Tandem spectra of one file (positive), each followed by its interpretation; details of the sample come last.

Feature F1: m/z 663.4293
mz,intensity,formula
104.107,100,C5H14NO+
487.280,38,
546.354,35,
146.982,20,C2H5NaO4P+
86.097,11,C5H12N+
140.069,6,C5H11NNaO2+
184.074,5,
341.305,4,
Call: Ion formula probably C31H65N2NaO9P+. Another ion of the same compound would help confirm this. Confidence 0.53. Retention time: 419 s.

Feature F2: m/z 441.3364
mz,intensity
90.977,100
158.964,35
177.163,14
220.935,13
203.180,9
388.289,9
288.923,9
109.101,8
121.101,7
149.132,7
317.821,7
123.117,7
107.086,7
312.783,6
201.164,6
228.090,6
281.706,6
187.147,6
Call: Ion formula probably C29H45O3+. A better scan would help confirm this. Retention time: 400 s.

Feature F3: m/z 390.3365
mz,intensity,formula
390.337,100,C25H44NO2+ (precursor)
149.023,51,
99.044,37,C5H7O2+
91.054,29,C7H7+
119.086,27,C9H11+
95.085,21,C7H11+
79.054,20,C6H7+
67.055,18,C5H7+
331.263,17,C22H35O2+ (loss of C3H9N)
105.070,17,C8H9+
81.070,17,C6H9+
93.070,13,C7H9+
131.085,12,C10H11+
133.101,11,C10H13+
71.086,10,C5H11+
203.179,10,C15H23+
69.070,10,C5H9+
57.070,9,C4H9+
Call: Ion formula probably C25H44NO2+. Confidence 0.89. Retention time: 406 s.

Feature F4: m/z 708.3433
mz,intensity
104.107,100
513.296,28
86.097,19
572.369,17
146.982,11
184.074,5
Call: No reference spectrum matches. Formula: undetermined. By mass alone: 104.107 C5H14NO+, 86.097 C5H12N+. Possible markers: 104.107 (choline). Retention time: 423 s.

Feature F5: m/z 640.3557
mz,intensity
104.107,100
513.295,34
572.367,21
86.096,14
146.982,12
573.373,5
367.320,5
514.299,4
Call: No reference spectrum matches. Formula: undetermined. By mass alone: 104.107 C5H14NO+, 86.096 C5H12N+. Possible markers: 104.107 (choline). Retention time: 423 s.

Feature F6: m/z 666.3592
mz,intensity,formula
461.264,100,C21H43NaO7P+
546.315,51,C25H50NNaO8P+
290.040,47,C8H14NNaO7P+
341.305,45,C21H41O3+
443.255,38,
630.337,33,
120.966,30,
206.018,28,C4H10NNaO5P+
184.073,8,
195.003,8,C3H9NaO6P+
504.305,8,C23H48NNaO7P+
462.269,7,
308.048,6,
192.063,5,
176.993,5,C3H7NaO5P+
471.283,5,C23H45NaO6P+
547.320,5,
666.353,5,C29H58NNaO12P+ (precursor)
Call: Ion formula probably C29H58NNaO12P+. Confidence 0.60. Retention time: 398 s.

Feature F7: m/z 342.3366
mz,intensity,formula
296.330,100,C20H42N+ (loss of CH2O2)
342.337,69,C21H44NO2+ (precursor)
72.081,12,C4H10N+
297.334,11,
163.075,7,
86.097,6,C5H12N+
105.034,4,
Call: Tentatively 2-(hexadecylamino)-3-methylbutanoic acid, CCCCCCCCCCCCCCCCNC(C(=O)O)C(C)C or a related isomer (C21H43NO2, [M+H]+). Likely class: Carboxylic acids and derivatives. Confidence 0.70. Retention time: 401 s.
Possible structures for C21H43NO2 [M+H]+ (probability): 2-(hexadecylamino)-3-methylbutanoic acid, CCCCCCCCCCCCCCCCNC(C(=O)O)C(C)C (70%); CCCCCCCCCCCCCCCNC(C(=O)O)C(C)CC (12%); other (18%)

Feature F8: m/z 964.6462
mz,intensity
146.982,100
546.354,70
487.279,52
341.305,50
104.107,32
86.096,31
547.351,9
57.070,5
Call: Ion formula probably C46H97N2O14P2+. What was isolated is the M+1 isotope of that ion. Confidence 0.83. Retention time: 409 s.

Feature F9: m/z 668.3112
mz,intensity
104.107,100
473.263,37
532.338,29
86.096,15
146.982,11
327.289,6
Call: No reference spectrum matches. Formula: undetermined. By mass alone: 104.107 C5H14NO+, 86.096 C5H12N+. Possible markers: 104.107 (choline). Retention time: 397 s.

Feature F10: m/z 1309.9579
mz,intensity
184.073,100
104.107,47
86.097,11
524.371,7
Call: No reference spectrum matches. Formula: undetermined. By mass alone: 104.107 C5H14NO+, 86.097 C5H12N+. Possible markers: 104.107 (choline). Retention time: 418 s.

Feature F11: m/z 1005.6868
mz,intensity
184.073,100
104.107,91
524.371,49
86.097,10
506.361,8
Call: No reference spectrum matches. Formula: undetermined. By mass alone: 104.107 C5H14NO+, 86.097 C5H12N+. Possible markers: 104.107 (choline). Retention time: 413 s.

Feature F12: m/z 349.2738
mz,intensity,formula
349.274,100,C22H37O3+ (precursor)
179.143,99,C12H19O+
123.080,19,C8H11O+
293.211,10,C18H29O3+ (loss of C4H8)
331.263,7,C22H35O2+ (loss of H2O)
180.146,5,
109.065,5,C7H9O+
95.085,4,C7H11+
81.070,4,C6H9+
Call: Tentatively 12,15-Epoxy-13,14-dimethyleicosa-10,12,14-trienoic acid, CCCCCc1oc(C=CCCCCCCCCC(=O)O)c(C)c1C or a related isomer (C22H36O3, [M+H]+). Confidence 0.51. Retention time: 421 s.
Possible structures for C22H36O3 [M+H]+ (probability): 12,15-Epoxy-13,14-dimethyleicosa-10,12,14-trienoic acid, CCCCCc1oc(C=CCCCCCCCCC(=O)O)c(C)c1C (49%); 10-(4-octylfuran-3-yl)dec-8-enoic acid, CCCCCCCCc1cocc1CC=CCCCCCCC(=O)O (4%); other (47%)

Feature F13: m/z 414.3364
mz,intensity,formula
414.337,100,C27H44NO2+ (precursor)
355.263,45,C24H35O2+ (loss of C3H9N)
79.054,38,C6H7+
67.055,37,C5H7+
91.054,35,C7H7+
93.070,33,C7H9+
81.070,28,C6H9+
105.070,22,C8H9+
131.085,21,C10H11+
95.085,21,C7H11+
107.085,20,C8H11+
119.085,19,C9H11+
90.977,18,
117.070,16,C9H9+
80.948,12,
133.101,11,C10H13+
145.101,10,C11H13+
55.055,10,C4H7+
Call: Probably FA 22:6 ester of choline, C27H44NO2, as [M]+. Confidence 0.75. Retention time: 403 s.

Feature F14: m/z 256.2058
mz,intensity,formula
256.206,100,C18H26N+ (precursor)
254.190,24,
226.159,17,C16H20N+ (loss of C2H6)
212.143,17,C15H18N+ (loss of C3H8)
132.081,7,C9H10N+
227.167,6,C16H21N+•
104.049,6,C7H6N+
213.151,5,C15H19N+•
140.068,4,
232.928,4,
198.128,4,C14H16N+ (loss of C4H10)
184.112,4,C13H14N+ (loss of C5H12)
172.112,3,C12H14N+ (loss of C6H12)
250.938,3,
146.097,3,C10H12N+
214.159,3,C15H20N+ (loss of C3H6)
89.060,2,
176.938,2,
Call: Ion formula probably C18H26N+. Confidence 0.89. Retention time: 426 s.

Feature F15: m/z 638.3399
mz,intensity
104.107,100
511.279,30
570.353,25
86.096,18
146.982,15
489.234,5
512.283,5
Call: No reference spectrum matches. Formula: undetermined. By mass alone: 104.107 C5H14NO+, 86.096 C5H12N+. Possible markers: 104.107 (choline). Retention time: 397 s.

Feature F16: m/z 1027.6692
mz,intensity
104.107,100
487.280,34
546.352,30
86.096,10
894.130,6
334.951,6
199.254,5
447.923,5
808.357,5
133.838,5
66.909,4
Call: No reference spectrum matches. Formula: undetermined. By mass alone: 104.107 C5H14NO+, 86.096 C5H12N+. Possible markers: 104.107 (choline). Retention time: 414 s.

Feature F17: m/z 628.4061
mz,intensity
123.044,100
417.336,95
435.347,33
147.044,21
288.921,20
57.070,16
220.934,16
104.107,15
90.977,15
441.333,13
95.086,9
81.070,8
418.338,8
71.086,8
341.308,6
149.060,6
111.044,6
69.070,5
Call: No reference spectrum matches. Formula: undetermined. By mass alone: 123.044 C7H7O2+, 104.107 C5H14NO+, 95.086 C7H11+, 81.070 C6H9+, 71.086 C5H11+, 57.070 C4H9+. Retention time: 422 s.

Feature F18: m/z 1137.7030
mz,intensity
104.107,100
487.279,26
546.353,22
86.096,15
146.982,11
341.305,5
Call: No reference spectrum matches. Formula: undetermined. By mass alone: 104.107 C5H14NO+, 86.096 C5H12N+. Possible markers: 104.107 (choline). Retention time: 416 s.

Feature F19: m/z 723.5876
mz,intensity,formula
340.321,100,C21H42NO2+
283.263,56,C18H35O2+
102.091,47,C5H12NO+
184.170,38,C11H22NO+
723.585,25,C42H79N2O7+ (precursor)
84.081,12,C5H10N+
123.117,11,C9H15+
341.325,9,
145.049,8,C6H9O4+
302.195,8,C15H28NO5+
202.108,7,C9H16NO4+
648.289,6,
219.839,6,
81.070,5,C6H9+
Call: Ion formula probably C42H79N2O7+. Confidence 0.69. Retention time: 405 s.

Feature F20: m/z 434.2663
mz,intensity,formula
155.010,100,C3H8O5P+
263.237,54,C18H31O+
95.086,28,C7H11+
81.070,24,C6H9+
245.226,22,C18H29+
98.984,22,H4O4P+
67.054,18,C5H7+
109.101,17,C8H13+
90.977,17,
121.101,12,C9H13+
123.117,12,C9H15+
220.934,11,
161.132,5,C12H17+
83.086,5,C6H11+
69.070,5,C5H9+
163.148,5,C12H19+
263.263,4,
79.054,4,C6H7+
Call: Ion formula probably C21H41NO6P+. Confidence 0.53. Retention time: 409 s.
Possible structures for C21H37O6P [M+NH4]+ (probability): CPA(18:2(9Z,12Z)/0:0), CCCCCC=CCC=CCCCCCCCC(=O)OCC1COP(=O)(O)O1 (44%); other (56%)

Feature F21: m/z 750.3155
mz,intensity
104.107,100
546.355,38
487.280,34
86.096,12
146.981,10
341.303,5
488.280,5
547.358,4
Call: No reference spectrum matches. Formula: undetermined. By mass alone: 104.107 C5H14NO+, 86.096 C5H12N+. Possible markers: 104.107 (choline). Retention time: 419 s.

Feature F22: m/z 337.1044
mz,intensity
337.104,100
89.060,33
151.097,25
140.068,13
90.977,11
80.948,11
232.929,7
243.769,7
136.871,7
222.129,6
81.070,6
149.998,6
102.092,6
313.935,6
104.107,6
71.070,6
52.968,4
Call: Composition C18H18NaO5+; not identified further. Another ion of the same compound would help confirm this. Retention time: 425 s.

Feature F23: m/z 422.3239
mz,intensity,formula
363.250,100,C20H36NaO4+ (loss of C3H9N)
90.977,12,
82.945,10,
364.256,10,
107.011,8,C4H4NaO2+
218.920,6,
273.148,6,
229.228,6,
338.406,5,
369.313,5,
349.165,5,
57.070,5,C4H9+
62.982,4,
71.958,4,
Call: Tentatively the lipid CAR 16:0 (C23H45NO4, [M+Na]+). A better scan would help confirm this. Confidence 0.68. Retention time: 404 s.

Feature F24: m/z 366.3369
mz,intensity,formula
307.262,100,C20H35O2+ (loss of C3H9N)
366.337,77,C23H44NO2+ (precursor)
81.070,42,C6H9+
95.085,38,C7H11+
67.055,31,C5H7+
69.070,17,C5H9+
109.101,16,C8H13+
308.266,13,
83.086,10,C6H11+
55.055,8,C4H7+
123.117,6,C9H15+
89.060,6,
93.070,6,C7H9+
97.101,5,C7H13+
107.085,5,C8H11+
121.101,4,C9H13+
Call: Tentatively the lipid FA 18:2 ester of choline (C23H44NO2, [M]+). Confidence 0.65. Retention time: 407 s.

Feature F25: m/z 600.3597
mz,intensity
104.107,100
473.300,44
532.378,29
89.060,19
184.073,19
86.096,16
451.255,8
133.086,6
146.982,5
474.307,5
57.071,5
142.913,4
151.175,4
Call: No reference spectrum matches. Formula: undetermined. By mass alone: 133.086 C6H13O3+, 104.107 C5H14NO+, 89.060 C4H9O2+, 86.096 C5H12N+, 57.071 C4H9+. Possible markers: 104.107 (choline), 89.060 (polyethylene glycol unit). Retention time: 426 s.
